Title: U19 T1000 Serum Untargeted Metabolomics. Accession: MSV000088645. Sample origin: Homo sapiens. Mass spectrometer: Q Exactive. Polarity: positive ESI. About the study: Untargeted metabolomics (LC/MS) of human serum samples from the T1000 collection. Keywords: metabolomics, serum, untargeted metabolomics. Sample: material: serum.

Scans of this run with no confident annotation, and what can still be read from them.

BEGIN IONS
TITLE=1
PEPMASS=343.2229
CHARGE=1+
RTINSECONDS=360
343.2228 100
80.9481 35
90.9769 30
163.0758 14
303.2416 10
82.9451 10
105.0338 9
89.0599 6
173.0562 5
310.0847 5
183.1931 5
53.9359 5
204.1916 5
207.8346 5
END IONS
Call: By mass alone: 173.0562 C6H9N2O4+, 89.0599 C4H9O2+. Possible markers: 89.0599 (polyethylene glycol unit).

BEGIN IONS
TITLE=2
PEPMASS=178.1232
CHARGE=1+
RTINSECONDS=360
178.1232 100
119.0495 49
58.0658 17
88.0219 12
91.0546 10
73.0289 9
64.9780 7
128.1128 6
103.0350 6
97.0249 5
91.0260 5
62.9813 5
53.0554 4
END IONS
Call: Composition C11H16NO+; not identified further. This scan alone may not settle the call. (p = 0.97).
Ranked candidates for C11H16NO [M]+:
- trimethyl(phenacyl)azanium, C[N+](C)(C)CC(=O)c1ccccc1 (23%)
- (2-formylphenyl)methyl-trimethylazanium, C[N+](C)(C)Cc1ccccc1C=O (18%)
- (3-formylphenyl)methyl-trimethylazanium, C[N+](C)(C)Cc1cccc(C=O)c1 (12%)
- [(E)-2-(4-hydroxyphenyl)ethenyl]-trimethylazanium, C[N+](C)(C)C=Cc1ccc(O)cc1 (11%)
- (4-formylphenyl)methyl-trimethylazanium, C[N+](C)(C)Cc1ccc(C=O)cc1 (4%)
- not listed (32%)
Assigned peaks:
- m/z 58.0658 C3H8N+
- m/z 91.0546 C7H7+ loss of C4H9NO
- m/z 119.0495 C8H7O+ loss of C3H9N
- m/z 178.1232 C11H16NO+ precursor

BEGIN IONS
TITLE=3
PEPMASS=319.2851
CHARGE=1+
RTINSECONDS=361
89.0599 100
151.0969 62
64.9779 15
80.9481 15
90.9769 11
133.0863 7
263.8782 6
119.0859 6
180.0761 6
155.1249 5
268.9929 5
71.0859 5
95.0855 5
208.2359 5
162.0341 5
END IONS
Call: [M+H]+ of C18H38O4; probably Triethylene Glycol Monododecyl Ether, CCCCCCCCCCCCOCCOCCOCCO or a near isomer. Class: Organooxygen compounds. (p = 0.77).
Ranked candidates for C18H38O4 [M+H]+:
- Triethylene Glycol Monododecyl Ether, CCCCCCCCCCCCOCCOCCOCCO (77%)
- not listed (23%)
Assigned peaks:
- m/z 71.0859 C5H11+
- m/z 95.0855 C7H11+
- m/z 119.0859 C9H11+
- m/z 151.0969 C6H15O4+
